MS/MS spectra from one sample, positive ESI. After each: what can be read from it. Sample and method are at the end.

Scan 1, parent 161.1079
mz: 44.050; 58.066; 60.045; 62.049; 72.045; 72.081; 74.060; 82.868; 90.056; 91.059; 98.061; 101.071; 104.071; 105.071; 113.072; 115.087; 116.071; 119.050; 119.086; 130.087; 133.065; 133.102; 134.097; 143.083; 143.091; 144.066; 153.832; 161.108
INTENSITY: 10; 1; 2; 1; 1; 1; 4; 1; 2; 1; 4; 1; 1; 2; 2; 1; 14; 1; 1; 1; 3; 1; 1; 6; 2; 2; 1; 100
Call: Best ion formula, uncertain: C10H13N2+. A better scan would help confirm this. Energy setting: 20.

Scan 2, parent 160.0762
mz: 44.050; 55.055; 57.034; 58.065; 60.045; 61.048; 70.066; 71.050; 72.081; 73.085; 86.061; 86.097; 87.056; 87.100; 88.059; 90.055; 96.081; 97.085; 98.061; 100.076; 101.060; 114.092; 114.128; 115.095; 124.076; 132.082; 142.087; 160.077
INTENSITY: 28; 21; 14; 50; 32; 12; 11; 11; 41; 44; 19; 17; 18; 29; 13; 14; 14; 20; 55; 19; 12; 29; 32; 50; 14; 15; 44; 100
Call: Best ion formula, uncertain: C10H10NO+. Energy setting: 50.

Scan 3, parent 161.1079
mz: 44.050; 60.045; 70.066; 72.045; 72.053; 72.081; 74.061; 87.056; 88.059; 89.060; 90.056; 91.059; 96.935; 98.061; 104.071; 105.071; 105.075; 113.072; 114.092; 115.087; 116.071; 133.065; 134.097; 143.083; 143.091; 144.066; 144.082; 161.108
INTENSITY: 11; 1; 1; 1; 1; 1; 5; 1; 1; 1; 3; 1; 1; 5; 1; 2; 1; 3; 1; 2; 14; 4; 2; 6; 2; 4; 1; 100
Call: The ion is C10H13N2+. A better scan would help confirm this. Energy setting: 20.

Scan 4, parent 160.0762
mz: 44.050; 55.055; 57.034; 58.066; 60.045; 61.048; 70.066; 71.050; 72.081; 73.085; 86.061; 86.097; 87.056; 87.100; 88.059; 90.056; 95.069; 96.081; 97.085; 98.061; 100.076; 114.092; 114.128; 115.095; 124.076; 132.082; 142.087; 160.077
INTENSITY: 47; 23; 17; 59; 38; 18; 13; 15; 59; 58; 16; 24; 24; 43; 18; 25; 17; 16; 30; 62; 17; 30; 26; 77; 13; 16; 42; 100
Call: Best ion formula, uncertain: C10H10NO+. Energy setting: 50.

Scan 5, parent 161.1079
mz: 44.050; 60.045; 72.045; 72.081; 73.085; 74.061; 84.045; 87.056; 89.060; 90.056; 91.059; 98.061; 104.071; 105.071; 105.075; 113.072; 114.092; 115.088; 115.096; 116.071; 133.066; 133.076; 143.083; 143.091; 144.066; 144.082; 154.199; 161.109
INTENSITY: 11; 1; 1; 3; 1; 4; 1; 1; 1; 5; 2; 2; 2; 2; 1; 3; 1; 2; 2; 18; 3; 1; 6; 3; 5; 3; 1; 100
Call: The ion is C10H13N2+. A better scan would help confirm this. Energy setting: 20.

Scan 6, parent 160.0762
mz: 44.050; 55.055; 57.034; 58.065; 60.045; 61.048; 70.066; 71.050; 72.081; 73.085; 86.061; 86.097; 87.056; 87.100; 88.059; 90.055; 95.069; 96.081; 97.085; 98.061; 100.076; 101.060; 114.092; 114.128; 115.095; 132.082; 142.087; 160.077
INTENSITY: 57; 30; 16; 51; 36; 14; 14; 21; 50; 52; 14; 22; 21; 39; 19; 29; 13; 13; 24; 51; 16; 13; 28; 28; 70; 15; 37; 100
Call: Best ion formula, uncertain: C10H10NO+. Energy setting: 50.

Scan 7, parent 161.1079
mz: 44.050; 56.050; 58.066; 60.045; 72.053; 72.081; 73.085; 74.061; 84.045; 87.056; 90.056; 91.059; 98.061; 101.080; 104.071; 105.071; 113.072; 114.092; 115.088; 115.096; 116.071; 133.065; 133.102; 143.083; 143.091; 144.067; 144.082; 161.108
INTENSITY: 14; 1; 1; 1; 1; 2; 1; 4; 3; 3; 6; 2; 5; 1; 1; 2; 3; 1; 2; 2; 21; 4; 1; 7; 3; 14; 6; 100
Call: The ion is C10H13N2+. A better scan would help confirm this. Energy setting: 20.

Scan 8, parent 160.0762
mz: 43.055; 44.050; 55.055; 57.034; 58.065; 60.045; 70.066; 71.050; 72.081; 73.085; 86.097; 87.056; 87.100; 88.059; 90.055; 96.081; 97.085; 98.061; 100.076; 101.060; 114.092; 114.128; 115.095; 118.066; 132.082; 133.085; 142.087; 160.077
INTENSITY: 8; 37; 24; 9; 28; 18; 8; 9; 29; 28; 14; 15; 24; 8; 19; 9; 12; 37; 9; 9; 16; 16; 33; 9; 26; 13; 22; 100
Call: C10H10NO+; most likely C10H9NO as [M+H]+. No structure assigned. Energy setting: 50.

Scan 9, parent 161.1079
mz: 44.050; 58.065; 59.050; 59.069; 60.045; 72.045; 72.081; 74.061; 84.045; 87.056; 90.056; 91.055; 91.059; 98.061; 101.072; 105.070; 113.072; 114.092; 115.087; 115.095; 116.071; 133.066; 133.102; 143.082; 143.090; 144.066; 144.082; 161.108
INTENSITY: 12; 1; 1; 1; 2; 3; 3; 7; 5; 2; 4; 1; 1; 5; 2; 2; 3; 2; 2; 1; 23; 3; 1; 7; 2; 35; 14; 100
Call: Best ion formula, uncertain: C10H13N2+. Energy setting: 20.

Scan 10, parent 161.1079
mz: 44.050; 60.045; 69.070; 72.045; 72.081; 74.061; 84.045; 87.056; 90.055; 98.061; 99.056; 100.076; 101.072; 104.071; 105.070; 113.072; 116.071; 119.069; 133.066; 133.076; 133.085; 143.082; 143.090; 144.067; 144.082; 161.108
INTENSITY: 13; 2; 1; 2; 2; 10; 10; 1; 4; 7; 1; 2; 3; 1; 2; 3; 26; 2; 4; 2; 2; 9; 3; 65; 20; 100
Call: Best ion formula, uncertain: C10H13N2+. Energy setting: 20.

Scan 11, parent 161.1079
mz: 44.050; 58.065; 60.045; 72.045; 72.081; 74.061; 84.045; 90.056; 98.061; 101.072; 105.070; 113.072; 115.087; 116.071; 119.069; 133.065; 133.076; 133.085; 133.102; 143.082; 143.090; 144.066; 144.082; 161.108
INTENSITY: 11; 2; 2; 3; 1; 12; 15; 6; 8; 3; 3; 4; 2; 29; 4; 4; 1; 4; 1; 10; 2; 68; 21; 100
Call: Best ion formula, uncertain: C10H13N2+. Energy setting: 20.

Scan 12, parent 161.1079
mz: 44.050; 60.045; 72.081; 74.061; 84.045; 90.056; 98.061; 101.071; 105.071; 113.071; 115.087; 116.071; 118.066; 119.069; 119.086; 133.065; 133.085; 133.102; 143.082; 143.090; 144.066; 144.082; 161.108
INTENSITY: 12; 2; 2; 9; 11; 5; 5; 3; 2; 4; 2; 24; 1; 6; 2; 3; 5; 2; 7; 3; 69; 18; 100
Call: Mass differences fit NH3 to 144.082. By mass alone: 144.082 C10H10N+. No confident formula. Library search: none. Energy setting: 20.

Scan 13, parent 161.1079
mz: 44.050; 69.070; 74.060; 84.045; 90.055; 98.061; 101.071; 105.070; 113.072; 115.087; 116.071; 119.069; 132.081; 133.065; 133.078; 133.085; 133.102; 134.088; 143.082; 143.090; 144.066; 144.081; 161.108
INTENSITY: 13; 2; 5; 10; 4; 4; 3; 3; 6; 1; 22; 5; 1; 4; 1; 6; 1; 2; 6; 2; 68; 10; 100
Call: Mass differences fit NH3 to 144.081. By mass alone: 144.081 C10H10N+. No confident formula. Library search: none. Energy setting: 20.

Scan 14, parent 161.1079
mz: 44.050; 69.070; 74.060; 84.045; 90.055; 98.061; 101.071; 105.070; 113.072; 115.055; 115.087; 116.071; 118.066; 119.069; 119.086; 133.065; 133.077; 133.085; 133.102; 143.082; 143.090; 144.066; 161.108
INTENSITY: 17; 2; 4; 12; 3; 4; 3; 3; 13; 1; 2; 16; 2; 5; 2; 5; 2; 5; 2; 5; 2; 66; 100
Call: No confident formula. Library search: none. Energy setting: 20.

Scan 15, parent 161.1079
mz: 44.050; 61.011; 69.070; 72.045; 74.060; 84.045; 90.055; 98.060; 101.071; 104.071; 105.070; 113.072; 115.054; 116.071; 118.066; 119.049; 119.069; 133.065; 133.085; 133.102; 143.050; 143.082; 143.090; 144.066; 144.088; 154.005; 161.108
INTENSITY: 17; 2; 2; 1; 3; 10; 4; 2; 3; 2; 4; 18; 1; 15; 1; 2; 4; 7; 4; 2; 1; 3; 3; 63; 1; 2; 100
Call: By mass alone: 105.070 C8H9+. No confident formula. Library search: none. Energy setting: 20.

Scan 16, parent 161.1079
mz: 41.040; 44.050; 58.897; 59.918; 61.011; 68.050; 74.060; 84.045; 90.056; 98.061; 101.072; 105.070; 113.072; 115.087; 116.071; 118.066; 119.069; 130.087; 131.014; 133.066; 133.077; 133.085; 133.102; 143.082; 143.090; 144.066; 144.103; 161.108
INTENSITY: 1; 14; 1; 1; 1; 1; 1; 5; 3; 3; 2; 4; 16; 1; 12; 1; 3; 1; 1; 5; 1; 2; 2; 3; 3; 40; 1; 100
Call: The ion is C10H13N2+. A better scan would help confirm this. Energy setting: 20.

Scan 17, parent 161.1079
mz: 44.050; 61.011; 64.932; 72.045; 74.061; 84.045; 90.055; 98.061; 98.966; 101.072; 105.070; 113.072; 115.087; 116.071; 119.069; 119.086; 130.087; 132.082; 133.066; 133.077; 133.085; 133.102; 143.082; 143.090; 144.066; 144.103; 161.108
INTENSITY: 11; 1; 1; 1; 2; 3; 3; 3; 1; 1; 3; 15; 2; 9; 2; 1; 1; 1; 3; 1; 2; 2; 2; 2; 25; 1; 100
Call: The ion is C10H13N2+. A better scan would help confirm this. Energy setting: 20.

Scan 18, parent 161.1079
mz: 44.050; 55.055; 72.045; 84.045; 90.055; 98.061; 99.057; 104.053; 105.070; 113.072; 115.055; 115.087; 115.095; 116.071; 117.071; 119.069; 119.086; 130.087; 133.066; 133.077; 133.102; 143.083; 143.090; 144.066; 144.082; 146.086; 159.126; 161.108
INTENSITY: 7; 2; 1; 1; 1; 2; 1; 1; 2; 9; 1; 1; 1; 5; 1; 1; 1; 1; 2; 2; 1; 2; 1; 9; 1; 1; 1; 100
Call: The ion is C10H13N2+. A better scan would help confirm this. Energy setting: 20.

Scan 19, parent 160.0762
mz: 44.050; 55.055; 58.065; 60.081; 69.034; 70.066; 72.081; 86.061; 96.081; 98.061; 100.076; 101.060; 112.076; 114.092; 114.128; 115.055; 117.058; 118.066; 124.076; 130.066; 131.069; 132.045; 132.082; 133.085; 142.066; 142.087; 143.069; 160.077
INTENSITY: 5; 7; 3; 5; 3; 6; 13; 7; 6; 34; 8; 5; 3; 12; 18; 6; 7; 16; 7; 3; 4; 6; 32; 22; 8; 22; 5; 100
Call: C10H10NO+; most likely C10H9NO as [M+H]+. No structure assigned. Energy setting: 50.

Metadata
MS platform: Thermo Orbitrap Exploris 480
Study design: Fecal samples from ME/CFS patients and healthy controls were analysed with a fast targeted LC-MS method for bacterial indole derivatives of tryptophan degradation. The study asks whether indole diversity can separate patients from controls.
Run details: extract: 50% methanol, C18 solid phase extraction; material: feces; clinical group: healthy control; chromatography: Reversed phase; CORTECS UPLC T3 (50 x 2.1mm, 1.6um); condition: Control
Dataset: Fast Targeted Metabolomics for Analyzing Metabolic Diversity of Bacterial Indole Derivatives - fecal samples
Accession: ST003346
